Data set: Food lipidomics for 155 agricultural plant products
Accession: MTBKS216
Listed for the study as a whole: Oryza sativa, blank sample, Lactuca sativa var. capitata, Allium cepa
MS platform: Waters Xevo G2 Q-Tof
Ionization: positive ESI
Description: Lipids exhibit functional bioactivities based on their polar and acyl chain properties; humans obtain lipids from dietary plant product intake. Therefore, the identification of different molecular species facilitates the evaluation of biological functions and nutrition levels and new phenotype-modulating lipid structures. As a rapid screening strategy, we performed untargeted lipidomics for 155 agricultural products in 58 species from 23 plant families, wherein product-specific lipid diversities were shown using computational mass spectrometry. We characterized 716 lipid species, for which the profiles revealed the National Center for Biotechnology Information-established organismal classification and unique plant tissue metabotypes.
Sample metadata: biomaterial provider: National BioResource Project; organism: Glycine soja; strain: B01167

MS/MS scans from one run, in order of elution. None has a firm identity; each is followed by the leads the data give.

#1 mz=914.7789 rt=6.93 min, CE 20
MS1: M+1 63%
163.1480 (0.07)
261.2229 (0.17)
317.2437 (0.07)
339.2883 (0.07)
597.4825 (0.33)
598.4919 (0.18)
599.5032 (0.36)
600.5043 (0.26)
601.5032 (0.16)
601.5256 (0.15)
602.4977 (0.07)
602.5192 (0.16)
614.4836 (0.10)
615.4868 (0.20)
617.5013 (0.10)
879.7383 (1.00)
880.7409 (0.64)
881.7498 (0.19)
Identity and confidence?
Ion formula C57H104NO7+; adduct and structure open.
Peak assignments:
  163.1480 = C12H19+
  261.2229 = C18H29O+
  339.2883 = C21H39O3+
  599.5032 = C39H67O4+
  600.5043 = C38H66NO4+
  601.5032 = C35H69O7+
  601.5256 = C39H69O4+
  602.4977 = C34H68NO7+
  602.5192 = C38H68NO4+
  614.4836 = C38H64NO5+
  880.7409 = C56H98NO6+ loss of CH6O

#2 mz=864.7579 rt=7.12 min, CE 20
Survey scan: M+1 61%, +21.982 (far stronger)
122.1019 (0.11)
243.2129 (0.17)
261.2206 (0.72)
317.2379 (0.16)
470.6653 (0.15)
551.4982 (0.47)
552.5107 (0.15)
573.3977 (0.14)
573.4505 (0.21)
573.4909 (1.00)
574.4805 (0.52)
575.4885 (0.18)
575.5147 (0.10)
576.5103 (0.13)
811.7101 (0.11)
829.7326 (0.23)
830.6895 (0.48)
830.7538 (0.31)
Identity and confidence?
Best ion formula, uncertain: C53H102NO7+. This scan alone may not settle the call.
Peak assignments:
  243.2129 = C18H27+
  261.2206 = C18H29O+
  575.4885 = C33H67O7+
  829.7326 = C53H97O6+ loss of H2O + NH3

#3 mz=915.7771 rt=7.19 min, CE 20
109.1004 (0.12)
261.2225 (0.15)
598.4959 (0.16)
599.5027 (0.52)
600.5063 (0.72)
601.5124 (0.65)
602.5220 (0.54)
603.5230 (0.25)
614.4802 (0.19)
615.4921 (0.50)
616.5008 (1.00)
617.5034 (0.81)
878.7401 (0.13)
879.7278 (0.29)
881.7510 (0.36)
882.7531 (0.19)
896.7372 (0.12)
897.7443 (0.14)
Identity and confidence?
Best ion formula, uncertain: C57H104NO7+. What was isolated is the M+1 isotope of that ion.
